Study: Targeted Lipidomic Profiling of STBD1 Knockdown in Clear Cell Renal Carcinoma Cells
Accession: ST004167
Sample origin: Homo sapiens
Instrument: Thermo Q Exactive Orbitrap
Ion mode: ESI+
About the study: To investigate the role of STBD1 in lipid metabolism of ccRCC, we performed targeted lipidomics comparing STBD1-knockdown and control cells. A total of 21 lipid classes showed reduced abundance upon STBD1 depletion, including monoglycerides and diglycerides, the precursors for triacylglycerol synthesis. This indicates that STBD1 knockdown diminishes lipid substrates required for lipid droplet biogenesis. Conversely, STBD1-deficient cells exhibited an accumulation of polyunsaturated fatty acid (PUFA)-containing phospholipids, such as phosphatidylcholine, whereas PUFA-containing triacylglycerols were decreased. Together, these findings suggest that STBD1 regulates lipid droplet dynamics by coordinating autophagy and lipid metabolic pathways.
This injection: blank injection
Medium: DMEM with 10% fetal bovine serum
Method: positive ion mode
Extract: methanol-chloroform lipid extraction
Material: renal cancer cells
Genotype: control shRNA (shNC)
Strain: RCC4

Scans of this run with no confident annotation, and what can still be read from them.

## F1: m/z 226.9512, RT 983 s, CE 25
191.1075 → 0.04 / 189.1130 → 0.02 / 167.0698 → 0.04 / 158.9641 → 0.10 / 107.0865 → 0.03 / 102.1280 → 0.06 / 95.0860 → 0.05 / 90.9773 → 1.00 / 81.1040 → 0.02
Reads as salt cluster ion (C3HO4F3Na3+). Estimated probability 0.97.

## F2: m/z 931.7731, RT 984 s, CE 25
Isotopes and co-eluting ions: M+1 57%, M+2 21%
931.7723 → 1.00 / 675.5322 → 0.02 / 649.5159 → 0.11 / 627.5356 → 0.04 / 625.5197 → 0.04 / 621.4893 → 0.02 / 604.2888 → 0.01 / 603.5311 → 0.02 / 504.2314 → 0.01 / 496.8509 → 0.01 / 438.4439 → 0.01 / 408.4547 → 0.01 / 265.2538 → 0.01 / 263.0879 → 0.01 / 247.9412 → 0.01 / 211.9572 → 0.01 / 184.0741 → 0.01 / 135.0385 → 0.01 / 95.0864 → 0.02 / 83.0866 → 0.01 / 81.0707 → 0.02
Composition C59H104NaO6+; not identified further. A better scan would help confirm this.

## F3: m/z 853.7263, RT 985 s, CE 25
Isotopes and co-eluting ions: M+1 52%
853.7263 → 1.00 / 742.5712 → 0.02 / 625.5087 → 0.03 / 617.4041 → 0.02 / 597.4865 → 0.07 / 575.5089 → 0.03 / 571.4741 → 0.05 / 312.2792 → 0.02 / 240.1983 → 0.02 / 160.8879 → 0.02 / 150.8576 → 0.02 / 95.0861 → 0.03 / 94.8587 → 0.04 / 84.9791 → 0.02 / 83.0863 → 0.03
Composition C53H98NaO6+; not identified further. This ion alone may not settle the call.

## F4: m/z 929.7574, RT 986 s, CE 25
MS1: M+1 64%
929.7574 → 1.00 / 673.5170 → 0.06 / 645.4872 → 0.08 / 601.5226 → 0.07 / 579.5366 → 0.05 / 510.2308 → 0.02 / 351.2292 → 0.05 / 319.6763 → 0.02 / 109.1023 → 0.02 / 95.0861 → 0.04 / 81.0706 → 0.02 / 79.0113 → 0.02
Ion C59H102NaO6+, likely [M+Na]+ of C59H102O6; structure open. Estimated probability 0.93.
Assigned peaks: 929.7574 C59H102NaO6+ (precursor) | 645.4872 C41H66NaO4+ | 601.5226 C39H69O4+ | 109.1023 C8H13+ | 95.0861 C7H11+ | 81.0706 C6H9+

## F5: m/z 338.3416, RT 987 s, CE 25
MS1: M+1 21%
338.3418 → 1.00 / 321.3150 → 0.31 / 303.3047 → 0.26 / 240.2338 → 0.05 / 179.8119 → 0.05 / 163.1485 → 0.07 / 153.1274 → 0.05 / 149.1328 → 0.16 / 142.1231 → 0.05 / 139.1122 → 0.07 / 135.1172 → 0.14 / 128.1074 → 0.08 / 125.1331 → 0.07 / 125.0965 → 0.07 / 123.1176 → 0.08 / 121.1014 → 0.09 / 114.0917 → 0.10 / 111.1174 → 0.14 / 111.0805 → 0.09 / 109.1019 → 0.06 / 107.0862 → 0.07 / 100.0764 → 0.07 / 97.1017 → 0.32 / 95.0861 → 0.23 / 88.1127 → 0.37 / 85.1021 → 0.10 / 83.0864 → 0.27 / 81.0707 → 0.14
Ion C22H44NO+, likely [M+H]+ of C22H43NO; structure open. Class: Fatty Acyls. Estimated probability 0.95.
Assigned peaks: 338.3418 C22H44NO+ (precursor) | 240.2338 C15H30NO+ | 163.1485 C12H19+ | 153.1274 C10H17O+ | 149.1328 C11H17+ | 142.1231 C8H16NO+ | 139.1122 C9H15O+ | 135.1172 C10H15+ | 128.1074 C7H14NO+ | 125.1331 C9H17+ | 125.0965 C8H13O+ | 123.1176 C9H15+ | 121.1014 C9H13+ | 114.0917 C6H12NO+ | 111.1174 C8H15+ | 111.0805 C7H11O+ | 109.1019 C8H13+ | 107.0862 C8H11+ | 100.0764 C5H10NO+ | 97.1017 C7H13+ | 95.0861 C7H11+ | 88.1127 C5H14N+ | 85.1021 C6H13+ | 83.0864 C6H11+ | 81.0707 C6H9+

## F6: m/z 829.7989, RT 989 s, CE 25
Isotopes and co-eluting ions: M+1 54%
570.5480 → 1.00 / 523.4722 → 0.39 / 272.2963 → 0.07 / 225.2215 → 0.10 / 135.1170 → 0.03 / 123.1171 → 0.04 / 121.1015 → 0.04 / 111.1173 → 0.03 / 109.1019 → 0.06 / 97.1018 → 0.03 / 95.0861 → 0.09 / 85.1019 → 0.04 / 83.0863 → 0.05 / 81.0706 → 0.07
Small ions: 109.1019 C8H13+, 95.0861 C7H11+, 81.0706 C6H9+. No formula scored well. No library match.

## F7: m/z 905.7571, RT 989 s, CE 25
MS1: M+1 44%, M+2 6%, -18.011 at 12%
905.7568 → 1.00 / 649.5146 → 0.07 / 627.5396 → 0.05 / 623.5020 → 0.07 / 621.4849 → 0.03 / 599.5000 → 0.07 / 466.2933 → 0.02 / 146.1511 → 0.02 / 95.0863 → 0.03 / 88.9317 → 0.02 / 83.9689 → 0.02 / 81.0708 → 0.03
Composition C57H102NaO6+; not identified further. A better scan would help confirm this.

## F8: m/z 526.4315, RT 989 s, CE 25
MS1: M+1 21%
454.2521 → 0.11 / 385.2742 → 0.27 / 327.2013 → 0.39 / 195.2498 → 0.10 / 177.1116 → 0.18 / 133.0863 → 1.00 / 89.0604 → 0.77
Best ion formula, uncertain: C27H60NO8+. This spectrum alone may not be enough to confirm it. Estimated probability 0.76.
Structure candidates for C27H56O8 [M+NH4]+, most likely first: CCCCCCCCCCCCCOCCOCCOCCOCCOCCOCCOCCO (13%) | CC(C)CCCCCCCCCCOCCOCCOCCOCCOCCOCCOCCO (10%) | not listed (77%)

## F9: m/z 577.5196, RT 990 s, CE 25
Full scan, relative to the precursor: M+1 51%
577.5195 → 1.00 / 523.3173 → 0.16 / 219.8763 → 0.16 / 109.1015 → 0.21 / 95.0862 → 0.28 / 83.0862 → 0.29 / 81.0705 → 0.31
Best ion formula, uncertain: C37H69O4+.
Assigned peaks: 577.5195 C37H69O4+ (precursor) | 109.1015 C8H13+ | 95.0862 C7H11+ | 83.0862 C6H11+ | 81.0705 C6H9+

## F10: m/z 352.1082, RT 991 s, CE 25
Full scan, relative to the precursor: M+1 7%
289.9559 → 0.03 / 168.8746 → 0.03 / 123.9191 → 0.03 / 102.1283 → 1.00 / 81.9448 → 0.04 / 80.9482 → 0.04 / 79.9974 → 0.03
Small ions: 102.1283 C6H16N+. Ranked ion formulas (unconfirmed): C9H22NO13+ (score 0.41, explains 48%). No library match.

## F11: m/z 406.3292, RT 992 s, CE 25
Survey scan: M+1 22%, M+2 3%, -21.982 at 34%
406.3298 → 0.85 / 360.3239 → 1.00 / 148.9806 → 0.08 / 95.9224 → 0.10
Composition C23H45NNaO3+; not identified further.

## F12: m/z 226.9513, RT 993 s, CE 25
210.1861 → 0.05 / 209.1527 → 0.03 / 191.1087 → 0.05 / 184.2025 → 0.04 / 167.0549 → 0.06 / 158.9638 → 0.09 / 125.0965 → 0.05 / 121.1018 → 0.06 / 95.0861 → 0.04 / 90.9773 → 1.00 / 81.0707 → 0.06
Reads as salt cluster ion (C3HO4F3Na3+). Estimated probability 0.97.

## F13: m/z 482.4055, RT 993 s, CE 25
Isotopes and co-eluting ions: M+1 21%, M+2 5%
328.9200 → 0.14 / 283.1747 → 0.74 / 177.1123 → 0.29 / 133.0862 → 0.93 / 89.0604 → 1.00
Tentatively CCCCCCCCCCCCCOCCOCCOCCOCCOCCOCCO or a related isomer (C25H52O7, [M+NH4]+). Class: Organooxygen compounds. Estimated probability 0.52.
Structure candidates for C25H52O7 [M+NH4]+, most likely first: CCCCCCCCCCCCCOCCOCCOCCOCCOCCOCCO (32%) | not listed (68%)

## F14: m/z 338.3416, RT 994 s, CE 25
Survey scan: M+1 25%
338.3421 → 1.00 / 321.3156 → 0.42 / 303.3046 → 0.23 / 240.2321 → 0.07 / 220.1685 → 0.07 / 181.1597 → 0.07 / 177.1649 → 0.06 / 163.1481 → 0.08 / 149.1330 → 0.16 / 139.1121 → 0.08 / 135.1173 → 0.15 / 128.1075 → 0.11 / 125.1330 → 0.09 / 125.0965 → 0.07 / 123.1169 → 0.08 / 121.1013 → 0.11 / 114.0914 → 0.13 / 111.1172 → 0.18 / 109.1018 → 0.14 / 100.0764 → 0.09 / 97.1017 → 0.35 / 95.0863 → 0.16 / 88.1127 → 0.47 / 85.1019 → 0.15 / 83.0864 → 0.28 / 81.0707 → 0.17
Ion C22H44NO+, likely [M+H]+ of C22H43NO; structure open. Class: Fatty Acyls. Estimated probability 0.93.
Assigned peaks: 338.3421 C22H44NO+ (precursor) | 181.1597 C12H21O+ | 177.1649 C13H21+ | 163.1481 C12H19+ | 149.1330 C11H17+ | 139.1121 C9H15O+ | 135.1173 C10H15+ | 128.1075 C7H14NO+ | 125.1330 C9H17+ | 125.0965 C8H13O+ | 123.1169 C9H15+ | 121.1013 C9H13+ | 114.0914 C6H12NO+ | 111.1172 C8H15+ | 109.1018 C8H13+ | 100.0764 C5H10NO+ | 97.1017 C7H13+ | 95.0863 C7H11+ | 88.1127 C5H14N+ | 85.1019 C6H13+ | 83.0864 C6H11+ | 81.0707 C6H9+

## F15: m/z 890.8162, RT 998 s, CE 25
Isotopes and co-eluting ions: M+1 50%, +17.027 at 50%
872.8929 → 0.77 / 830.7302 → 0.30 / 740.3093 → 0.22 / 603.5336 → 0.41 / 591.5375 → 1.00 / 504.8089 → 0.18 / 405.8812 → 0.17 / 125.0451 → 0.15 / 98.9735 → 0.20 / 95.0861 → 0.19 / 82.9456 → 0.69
Best ion formula, uncertain: C56H108NO6+.
